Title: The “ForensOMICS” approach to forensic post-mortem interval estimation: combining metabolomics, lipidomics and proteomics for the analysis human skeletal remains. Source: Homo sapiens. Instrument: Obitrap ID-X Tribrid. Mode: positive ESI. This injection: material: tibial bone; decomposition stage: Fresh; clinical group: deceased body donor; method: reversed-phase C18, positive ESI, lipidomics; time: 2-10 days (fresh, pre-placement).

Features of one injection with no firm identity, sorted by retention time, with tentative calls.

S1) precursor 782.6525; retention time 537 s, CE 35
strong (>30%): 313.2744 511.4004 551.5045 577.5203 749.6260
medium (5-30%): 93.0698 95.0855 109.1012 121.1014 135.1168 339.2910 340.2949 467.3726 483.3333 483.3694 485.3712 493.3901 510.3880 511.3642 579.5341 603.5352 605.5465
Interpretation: Ion formula probably C46H88NO8+.
Assigned peaks: 93.0698 = C7H9+; 95.0855 = C7H11+; 109.1012 = C8H13+; 121.1014 = C9H13+; 135.1168 = C10H15+; 313.2744 = C19H37O3+; 339.2910 = C21H39O3+; 467.3726 = C28H51O5+; 483.3333 = C27H47O7+; 483.3694 = C28H51O6+; 493.3901 = C30H53O5+; 511.3642 = C29H51O7+; 511.4004 = C30H55O6+; 551.5045 = C35H67O4+; 577.5203 = C37H69O4+; 579.5341 = C37H71O4+; 603.5352 = C39H71O4+ (loss of C7H17NO4)

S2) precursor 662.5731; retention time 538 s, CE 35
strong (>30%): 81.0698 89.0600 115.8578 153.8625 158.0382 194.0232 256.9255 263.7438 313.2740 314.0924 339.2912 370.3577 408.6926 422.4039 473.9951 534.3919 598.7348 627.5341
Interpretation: Composition C41H76NO5+; not identified further.

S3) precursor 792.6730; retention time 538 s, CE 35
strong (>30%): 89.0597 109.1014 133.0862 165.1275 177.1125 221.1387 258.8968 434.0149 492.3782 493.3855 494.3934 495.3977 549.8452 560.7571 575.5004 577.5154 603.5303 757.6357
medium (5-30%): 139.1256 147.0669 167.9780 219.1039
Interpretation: Ion formula probably C48H90NO7+. Another ion of the same compound would help confirm this.
